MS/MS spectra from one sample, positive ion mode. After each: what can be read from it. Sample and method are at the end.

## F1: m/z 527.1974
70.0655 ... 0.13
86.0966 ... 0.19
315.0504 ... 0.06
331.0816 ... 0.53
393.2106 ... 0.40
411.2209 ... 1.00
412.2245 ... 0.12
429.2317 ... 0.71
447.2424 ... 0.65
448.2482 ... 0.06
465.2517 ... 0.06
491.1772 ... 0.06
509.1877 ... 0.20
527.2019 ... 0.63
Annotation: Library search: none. Formula candidates: C25H36ClN2O6S+ (89% of fragment height). Precursor loses H2O to 509.1877, SO3 to 447.2424. Fragments with one fitting formula: 86.0966 C5H12N+, 70.0655 C4H8N+. Possible markers: 86.0966 (leucine or isoleucine immonium). Retention 4.3 min.

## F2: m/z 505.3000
70.0654 ... 0.03
72.0809 ... 0.03
86.0968 ... 0.05
353.0596 ... 0.03
365.3568 ... 0.03
433.2776 ... 0.98 [C20H42NaO8+]
434.2840 ... 0.10
505.2978 ... 1.00 [C23H46NaO10+ (precursor)]
Annotation: Ion formula probably C23H46NaO10+. Another ion of the same compound would help confirm this. (p = 0.68). Retention 4.3 min.

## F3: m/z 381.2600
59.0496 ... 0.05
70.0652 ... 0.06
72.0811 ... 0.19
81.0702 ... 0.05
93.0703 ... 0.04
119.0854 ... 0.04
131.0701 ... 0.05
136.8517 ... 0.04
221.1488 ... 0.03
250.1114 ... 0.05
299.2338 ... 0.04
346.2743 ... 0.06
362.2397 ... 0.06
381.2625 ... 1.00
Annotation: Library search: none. Formula: undetermined. Fragments with one fitting formula: 119.0854 C9H11+, 93.0703 C7H9+, 81.0702 C6H9+, 72.0811 C4H10N+, 70.0652 C4H8N+, 59.0496 C3H7O+. Possible markers: 70.0652 (proline immonium). Retention 4.2 min.

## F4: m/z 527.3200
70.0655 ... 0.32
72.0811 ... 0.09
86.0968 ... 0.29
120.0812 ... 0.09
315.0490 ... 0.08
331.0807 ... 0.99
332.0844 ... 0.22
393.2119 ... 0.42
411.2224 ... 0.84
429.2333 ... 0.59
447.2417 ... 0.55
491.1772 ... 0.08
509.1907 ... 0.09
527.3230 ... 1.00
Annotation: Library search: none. Formula: undetermined. Fragments with one fitting formula: 120.0812 C8H10N+, 86.0968 C5H12N+, 72.0811 C4H10N+, 70.0655 C4H8N+. Possible markers: 86.0968 (leucine or isoleucine immonium), 70.0655 (proline immonium). Retention 4.3 min.

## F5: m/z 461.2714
126.0221 ... 0.06
208.0638 ... 0.02
209.1322 ... 0.02
319.2433 ... 0.02
337.2533 ... 0.05
389.2515 ... 0.98 [C18H38NaO7+]
390.2548 ... 0.09
461.2725 ... 1.00 [C21H42NaO9+ (precursor)]
Annotation: Likely formula C21H42O9 ([M+Na]+, ion C21H42NaO9+). A better scan would help confirm this. (p = 0.89). Retention 4.2 min.
Structure candidates for C21H42O9 [M+Na]+, most likely first: CCCCCCOCCOCCOCCOCCOCCOCCOCCC(=O)O: 31% | CC(O)COC(C)COC(C)COC(C)COC(C)COC(C)COCCC(=O)O: 14% | other: 55%

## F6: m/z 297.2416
67.0546 ... 0.44 [C5H7+]
69.0702 ... 0.30 [C5H9+]
81.0702 ... 0.75 [C6H9+]
83.0857 ... 0.17 [C6H11+]
93.0700 ... 0.30 [C7H9+]
95.0857 ... 0.76 [C7H11+]
97.1014 ... 0.19 [C7H13+]
107.0857 ... 0.20 [C8H11+]
109.1014 ... 0.55 [C8H13+]
121.1012 ... 0.39 [C9H13+]
123.1172 ... 0.27 [C9H15+]
135.1169 ... 0.35 [C10H15+]
261.2218 ... 0.45 [C18H29O+]
279.2320 ... 1.00 [C18H31O2+]
Annotation: Tentatively the lipid FA 18:1;O2 (C18H34O4, [M+H-H2O]+). (p = 0.55). Retention 4.3 min.

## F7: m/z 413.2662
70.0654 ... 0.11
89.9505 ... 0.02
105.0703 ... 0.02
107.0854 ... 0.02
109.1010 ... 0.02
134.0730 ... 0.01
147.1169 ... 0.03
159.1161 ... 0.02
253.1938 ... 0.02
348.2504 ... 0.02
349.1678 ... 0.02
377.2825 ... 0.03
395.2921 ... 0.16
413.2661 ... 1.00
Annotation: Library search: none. Formula: undetermined. Fragments with one fitting formula: 147.1169 C11H15+, 109.1010 C8H13+, 107.0854 C8H11+, 105.0703 C8H9+, 70.0654 C4H8N+. Possible markers: 70.0654 (proline immonium). Retention 4.3 min.

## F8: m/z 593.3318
70.0655 ... 0.06 [C4H8N+]
84.0810 ... 0.02
86.0964 ... 0.07 [C5H12N+]
180.1019 ... 0.04
271.1439 ... 0.02
285.1603 ... 0.08 [C17H21N2O2+]
343.1657 ... 0.49 [C19H23N2O4+]
344.1730 ... 1.00 [C19H24N2O4+•]
345.1757 ... 0.16
468.2495 ... 0.15 [C26H34N3O5+]
469.2558 ... 0.07
593.3346 ... 0.22 [C33H45N4O6+ (precursor)]
Annotation: Likely formula C33H44N4O6 ([M+H]+, ion C33H45N4O6+). (p = 0.74). Retention 4.3 min.
Structure candidates for C33H44N4O6 [M+H]+, most likely first: CCC1=C(C)C(Cc2[nH]c(C=C3N=C(CC4NC(=O)C(C)C4CC)C(C)=C3CCC(=O)O)c(CCC(=O)O)c2C)NC1=O (in silico): 16% | other: 84%

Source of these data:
Organism: Mus musculus
MS platform: Q Exactive
Study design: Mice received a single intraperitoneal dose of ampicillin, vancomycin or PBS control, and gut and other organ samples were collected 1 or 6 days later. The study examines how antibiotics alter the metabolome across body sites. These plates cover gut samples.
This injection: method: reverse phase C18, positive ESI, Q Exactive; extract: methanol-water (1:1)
Project: ABX 3D Mouse Plates 1-16
Keywords: 3DMouse
